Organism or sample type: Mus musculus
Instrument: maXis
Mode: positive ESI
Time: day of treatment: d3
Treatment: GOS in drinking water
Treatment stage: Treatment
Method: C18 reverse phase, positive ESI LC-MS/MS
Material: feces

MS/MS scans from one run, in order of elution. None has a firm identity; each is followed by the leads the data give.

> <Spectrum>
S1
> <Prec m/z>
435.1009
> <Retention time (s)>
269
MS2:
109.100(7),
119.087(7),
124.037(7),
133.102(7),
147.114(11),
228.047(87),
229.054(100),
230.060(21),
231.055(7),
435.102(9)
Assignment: Ion formula probably C23H19N2O5S+.

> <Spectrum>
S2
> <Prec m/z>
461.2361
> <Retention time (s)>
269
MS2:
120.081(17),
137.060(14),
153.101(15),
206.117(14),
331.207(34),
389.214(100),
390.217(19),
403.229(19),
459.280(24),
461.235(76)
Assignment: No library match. Formula: undetermined. Small ions: 120.081 C8H10N+.

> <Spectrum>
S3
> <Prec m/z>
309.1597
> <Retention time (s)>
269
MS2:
107.050(10) [C7H7O+],
117.069(7) [C9H9+],
119.050(10),
129.068(8),
135.114(7),
144.081(100) [C10H10N+],
145.083(13),
147.044(8) [C9H7O2+],
165.095(7),
171.116(8) [C13H15+]
Assignment: C19H21N2O2+; most likely C19H20N2O2 as [M+H]+. No structure assigned. Estimated probability 0.80.

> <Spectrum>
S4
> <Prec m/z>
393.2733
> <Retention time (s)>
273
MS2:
107.085(50) [C8H11+],
119.085(59) [C9H11+],
147.080(79) [C10H11O+],
147.116(56) [C11H15+],
197.096(93) [C14H13O+],
201.091(92) [C13H13O2+],
253.160(100),
271.168(88),
328.224(53),
377.229(62)
Assignment: Ion formula probably C22H37N2O4+. This scan alone may not settle the call. Estimated probability 0.78.

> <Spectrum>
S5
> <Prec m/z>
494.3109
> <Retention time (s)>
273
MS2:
134.061(23) [C8H8NO+],
136.077(29) [C8H10NO+],
174.091(22) [C11H12NO+],
245.154(25) [C16H21O2+],
258.183(38),
312.195(100),
313.185(32),
330.204(53),
377.246(24) [C26H33O2+],
412.285(28) [C26H38NO3+ (loss of CH6O4)]
Assignment: Ion formula probably C27H44NO7+. This scan alone may not settle the call. Estimated probability 0.65.

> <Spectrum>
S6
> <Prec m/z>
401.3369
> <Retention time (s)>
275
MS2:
95.086(24) [C7H11+],
107.087(19),
147.115(30),
331.208(21),
348.286(37),
365.317(31) [C22H41N2O2+ (loss of 2 H2O)],
366.299(100) [C22H40NO3+ (loss of H2O + NH3)],
383.326(74) [C22H43N2O3+ (loss of H2O)],
384.317(40),
401.338(61) [precursor]
Assignment: Ion formula probably C22H45N2O4+. Estimated probability 0.54.
Possible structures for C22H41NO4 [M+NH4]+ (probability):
  CCCCCCCCC=CCCCCCCCC(=O)NC(CO)C(=O)OC (0.08)
  something else (0.92)

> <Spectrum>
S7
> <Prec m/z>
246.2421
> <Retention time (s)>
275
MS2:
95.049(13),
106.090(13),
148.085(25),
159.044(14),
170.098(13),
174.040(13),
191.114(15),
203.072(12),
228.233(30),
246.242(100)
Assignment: Ion formula probably C14H32NO2+. Much of the strong signal is not assigned to this ion.

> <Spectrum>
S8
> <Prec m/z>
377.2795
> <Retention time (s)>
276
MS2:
121.101(39) [C9H13+],
147.080(41) [C10H11O+],
157.101(39) [C12H13+],
159.080(39) [C11H11O+],
183.116(40) [C14H15+],
201.091(43) [C13H13O2+],
243.174(62) [C17H23O+],
271.168(41),
342.242(100) [C22H32NO2+ (loss of H2O + NH3)],
359.266(75)
Assignment: Ion formula probably C22H37N2O3+. This scan alone may not settle the call. Estimated probability 0.73.

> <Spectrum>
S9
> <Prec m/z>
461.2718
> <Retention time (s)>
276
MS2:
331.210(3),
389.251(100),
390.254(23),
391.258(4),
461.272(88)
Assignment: C21H42NaO9+; most likely C21H42O9 as [M+Na]+. No structure assigned. Estimated probability 0.78.
Possible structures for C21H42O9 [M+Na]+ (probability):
  CC(O)COC(C)COC(C)COC(C)COC(C)COC(C)COCCC(=O)O (0.24)
  CC(O)COC(C)COC(C)COC(C)COC(C)COC(C)COC(C)C(=O)O (in silico) (0.11)
  something else (0.65)

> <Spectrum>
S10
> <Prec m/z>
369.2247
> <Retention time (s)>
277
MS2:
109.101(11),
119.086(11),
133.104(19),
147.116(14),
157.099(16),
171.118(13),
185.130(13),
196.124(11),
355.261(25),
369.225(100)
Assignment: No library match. Formula: undetermined. Small ions: 119.086 C9H11+, 109.101 C8H13+.

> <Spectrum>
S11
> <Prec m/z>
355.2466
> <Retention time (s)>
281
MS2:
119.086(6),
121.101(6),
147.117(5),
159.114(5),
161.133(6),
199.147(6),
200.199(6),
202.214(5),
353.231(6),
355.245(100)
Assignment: Ion formula C20H35O5+; adduct and structure open. This scan alone may not settle the call.

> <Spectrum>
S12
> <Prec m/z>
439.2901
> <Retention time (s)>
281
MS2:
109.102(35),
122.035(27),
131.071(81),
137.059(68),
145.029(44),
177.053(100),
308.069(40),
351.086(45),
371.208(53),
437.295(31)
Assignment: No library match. Formula: undetermined. Small ions: 109.102 C8H13+.

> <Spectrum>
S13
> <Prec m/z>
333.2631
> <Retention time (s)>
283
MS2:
81.071(45) [C6H9+],
91.055(91) [C7H7+],
95.085(76) [C7H11+],
105.071(52) [C8H9+],
107.086(60) [C8H11+],
109.101(100) [C8H13+],
121.101(60) [C9H13+],
133.103(49),
145.101(54) [C11H13+],
279.230(47) [C18H31O2+ (loss of 3 H2O)]
Assignment: Ion formula probably C18H37O5+. This scan alone may not settle the call. Estimated probability 0.84.

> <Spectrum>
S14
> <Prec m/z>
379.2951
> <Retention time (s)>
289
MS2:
107.085(25) [C8H11+],
109.101(25) [C8H13+],
121.100(27) [C9H13+],
123.083(23),
147.079(37) [C10H11O+],
245.189(26) [C17H25O+],
344.256(42) [C22H34NO2+ (loss of H2O + NH3)],
361.282(30) [C22H37N2O2+ (loss of H2O)],
362.268(36) [C22H36NO3+ (loss of NH3)],
379.295(100) [precursor]
Assignment: Ion formula probably C22H39N2O3+. This scan alone may not settle the call. Estimated probability 0.85.

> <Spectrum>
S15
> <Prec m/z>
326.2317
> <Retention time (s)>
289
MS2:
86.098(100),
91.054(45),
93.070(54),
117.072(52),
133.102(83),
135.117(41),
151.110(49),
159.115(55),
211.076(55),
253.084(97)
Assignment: Ion formula C18H32NO4+; adduct and structure open. This scan alone may not settle the call.

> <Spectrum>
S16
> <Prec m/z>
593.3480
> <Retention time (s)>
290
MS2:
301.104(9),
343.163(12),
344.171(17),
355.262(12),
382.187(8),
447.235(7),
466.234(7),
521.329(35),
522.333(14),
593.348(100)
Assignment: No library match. Formula: undetermined.

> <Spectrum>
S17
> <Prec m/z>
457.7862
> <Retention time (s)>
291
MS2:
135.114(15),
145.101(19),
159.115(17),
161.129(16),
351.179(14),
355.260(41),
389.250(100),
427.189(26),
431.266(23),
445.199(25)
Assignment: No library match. Formula: undetermined. Small ions: 145.101 C11H13+.

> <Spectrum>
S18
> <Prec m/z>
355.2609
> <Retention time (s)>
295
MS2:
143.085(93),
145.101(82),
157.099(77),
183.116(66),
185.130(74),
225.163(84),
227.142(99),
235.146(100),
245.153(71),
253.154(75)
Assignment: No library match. Formula: undetermined. Small ions: 145.101 C11H13+, 143.085 C11H11+.

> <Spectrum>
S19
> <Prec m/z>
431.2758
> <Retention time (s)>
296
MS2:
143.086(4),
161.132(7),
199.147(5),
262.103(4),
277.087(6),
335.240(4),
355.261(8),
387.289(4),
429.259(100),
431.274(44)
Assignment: Ion formula probably C24H40NaO5+.

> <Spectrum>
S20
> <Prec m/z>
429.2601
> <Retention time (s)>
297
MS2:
95.085(6) [C7H11+],
131.084(6),
147.117(8) [C11H15+],
159.116(6),
161.133(6) [C12H17+],
173.133(6) [C13H17+],
199.147(8),
413.301(12),
427.245(24),
429.259(100) [precursor]
Assignment: Ion formula C24H38NaO5+; adduct and structure open. Likely class: Steroids and steroid derivatives. This scan alone may not settle the call. Estimated probability 0.92.

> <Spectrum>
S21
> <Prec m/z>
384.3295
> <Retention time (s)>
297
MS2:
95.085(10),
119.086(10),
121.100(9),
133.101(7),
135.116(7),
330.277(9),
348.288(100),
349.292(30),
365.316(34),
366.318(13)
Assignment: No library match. Formula: undetermined. Small ions: 133.101 C10H13+, 119.086 C9H11+, 95.085 C7H11+.

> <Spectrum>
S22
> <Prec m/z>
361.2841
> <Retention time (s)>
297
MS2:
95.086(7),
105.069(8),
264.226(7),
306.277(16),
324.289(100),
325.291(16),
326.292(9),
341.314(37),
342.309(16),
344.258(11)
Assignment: Ion formula C22H37N2O2+; adduct and structure open. This scan alone may not settle the call. Much of the strong signal is not assigned to this ion.

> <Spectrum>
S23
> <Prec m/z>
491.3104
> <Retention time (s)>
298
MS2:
128.107(35) [C7H14NO+],
130.087(36) [C6H12NO2+],
183.185(35) [C11H23N2+],
255.169(100) [C13H23N2O3+],
327.193(45),
410.267(29),
447.240(33),
473.302(81) [C27H41N2O5+ (loss of H2O)],
474.303(34),
489.311(56)
Assignment: Ion formula probably C27H43N2O6+. Estimated probability 0.54.

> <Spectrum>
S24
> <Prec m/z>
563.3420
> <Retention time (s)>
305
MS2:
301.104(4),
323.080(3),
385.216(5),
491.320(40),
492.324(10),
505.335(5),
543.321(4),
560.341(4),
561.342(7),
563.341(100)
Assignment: Ion formula probably C27H48N4NaO7+. Estimated probability 0.54.

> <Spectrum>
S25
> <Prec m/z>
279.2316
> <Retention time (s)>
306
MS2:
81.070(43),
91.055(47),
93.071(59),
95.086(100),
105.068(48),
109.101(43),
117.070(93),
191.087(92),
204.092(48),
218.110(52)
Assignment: Ion formula probably C18H31O2+. Much of the strong signal is not assigned to this ion.

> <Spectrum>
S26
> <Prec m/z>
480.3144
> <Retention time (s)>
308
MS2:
317.179(42) [C16H29O4S+],
317.225(27) [C24H29+],
335.189(100),
335.235(58) [C24H31O+],
336.194(21),
353.200(45),
353.246(21) [C24H33O2+],
426.283(25) [C27H40NOS+ (loss of 3 H2O)],
444.293(24) [C27H42NO2S+ (loss of 2 H2O)],
462.304(18) [C27H44NO3S+ (loss of H2O)]
Assignment: [M+H]+ of C27H45NO4S, probably CSCCNC(=O)CCC(C)C1CCC2C3C(=O)CC4CC(O)CCC4(C)C3CC(O)C12C. Likely class: Steroids and steroid derivatives. Estimated probability 0.73.
Possible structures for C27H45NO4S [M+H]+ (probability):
  CSCCNC(=O)CCC(C)C1CCC2C3C(=O)CC4CC(O)CCC4(C)C3CC(O)C12C (0.73)
  something else (0.27)

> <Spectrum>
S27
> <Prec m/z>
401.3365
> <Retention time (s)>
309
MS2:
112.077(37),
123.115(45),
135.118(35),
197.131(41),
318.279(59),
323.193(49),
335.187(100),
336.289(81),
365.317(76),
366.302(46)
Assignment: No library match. Formula: undetermined. Losses from the precursor: 2 H2O to 365.317. Small ions: 135.118 C10H15+, 112.077 C6H10NO+.

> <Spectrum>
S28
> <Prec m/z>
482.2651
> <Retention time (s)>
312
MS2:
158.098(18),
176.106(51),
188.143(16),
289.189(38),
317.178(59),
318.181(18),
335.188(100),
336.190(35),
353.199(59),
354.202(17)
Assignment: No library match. Formula: undetermined.

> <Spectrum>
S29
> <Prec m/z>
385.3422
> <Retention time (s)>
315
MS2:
93.070(11) [C7H9+],
121.102(12) [C9H13+],
135.116(15) [C10H15+],
171.113(11) [C8H15N2O2+],
350.305(100) [C22H40NO2+ (loss of H2O + NH3)],
351.306(25),
367.331(58) [C22H43N2O2+ (loss of H2O)],
368.329(12),
383.239(61),
385.341(11) [precursor]
Assignment: Ion formula probably C22H45N2O3+. Estimated probability 0.65.

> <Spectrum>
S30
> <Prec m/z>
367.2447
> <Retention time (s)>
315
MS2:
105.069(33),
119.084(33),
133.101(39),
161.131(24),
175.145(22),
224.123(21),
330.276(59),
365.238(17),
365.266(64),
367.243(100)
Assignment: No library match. Formula: undetermined.
